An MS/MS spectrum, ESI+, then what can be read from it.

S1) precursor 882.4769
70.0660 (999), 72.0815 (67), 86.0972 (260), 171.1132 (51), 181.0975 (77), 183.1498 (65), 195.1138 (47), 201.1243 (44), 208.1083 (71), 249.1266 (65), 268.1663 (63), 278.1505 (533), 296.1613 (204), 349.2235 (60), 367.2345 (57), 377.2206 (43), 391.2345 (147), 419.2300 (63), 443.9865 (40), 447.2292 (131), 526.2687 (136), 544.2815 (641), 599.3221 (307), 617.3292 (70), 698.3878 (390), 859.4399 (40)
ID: Best ion formula, uncertain: C40H68N9O11S+. Another ion of the same compound would help confirm this. Elutes at 616 s.
Annotated peaks: 443.9865 = C11H6N7O11S+ | 349.2235 = C17H33O7+ | 278.1505 = C14H20N3O3+ | 208.1083 = C10H14N3O2+ | 201.1243 = C9H17N2O3+ | 183.1498 = C10H19N2O+ | 171.1132 = C8H15N2O2+ | 86.0972 = C5H12N+ | 72.0815 = C4H10N+ | 70.0660 = C4H8N+

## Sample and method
Species: Pseudomonas donghuensis
MS platform: Q Exactive
Preparation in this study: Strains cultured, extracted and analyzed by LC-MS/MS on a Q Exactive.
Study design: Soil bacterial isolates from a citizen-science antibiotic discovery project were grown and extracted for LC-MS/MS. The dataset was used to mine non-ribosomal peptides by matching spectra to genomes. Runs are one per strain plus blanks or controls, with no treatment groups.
Strain: HYS
Project: Tiny Earth JGI strains Batch 1
Keywords: Tiny Earth, JGI, Antibiotic Discovery
MassIVE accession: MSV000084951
